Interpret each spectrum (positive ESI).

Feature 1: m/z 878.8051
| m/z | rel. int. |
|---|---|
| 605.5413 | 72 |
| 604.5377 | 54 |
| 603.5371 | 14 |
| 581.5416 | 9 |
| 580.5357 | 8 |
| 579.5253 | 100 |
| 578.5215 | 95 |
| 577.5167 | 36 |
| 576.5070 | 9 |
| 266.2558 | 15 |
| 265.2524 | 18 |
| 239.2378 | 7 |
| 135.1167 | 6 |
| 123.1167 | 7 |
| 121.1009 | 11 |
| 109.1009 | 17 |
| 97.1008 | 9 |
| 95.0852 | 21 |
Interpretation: Ion formula probably C55H106NO6+. The selected precursor is its M+2 isotope peak. tR 1693 s.

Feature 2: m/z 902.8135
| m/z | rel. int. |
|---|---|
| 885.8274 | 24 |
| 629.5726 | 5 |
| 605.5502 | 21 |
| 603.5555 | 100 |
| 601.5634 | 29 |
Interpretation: Ion formula probably C57H108NO6+. tR 1691 s.
Peak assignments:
  603.5555 C36H75O6+
  605.5502 C39H73O4+
  629.5726 C38H77O6+

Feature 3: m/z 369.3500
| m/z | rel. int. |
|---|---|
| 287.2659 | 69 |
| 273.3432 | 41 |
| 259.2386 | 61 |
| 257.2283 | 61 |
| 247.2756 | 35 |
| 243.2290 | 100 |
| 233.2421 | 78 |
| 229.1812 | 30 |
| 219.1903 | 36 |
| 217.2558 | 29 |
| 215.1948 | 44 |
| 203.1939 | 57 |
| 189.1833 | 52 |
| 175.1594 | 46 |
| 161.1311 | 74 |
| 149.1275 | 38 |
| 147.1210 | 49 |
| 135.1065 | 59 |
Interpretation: Ion formula probably C27H45+. A better scan would help confirm this. Some main peaks are unassigned, so the spectrum may be mixed. tR 1691 s.

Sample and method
Mass spectrometer: LTQ Velos ETD
Run type: pooled QC
Method: LC-MS/MS lipidomics positive mode
Project: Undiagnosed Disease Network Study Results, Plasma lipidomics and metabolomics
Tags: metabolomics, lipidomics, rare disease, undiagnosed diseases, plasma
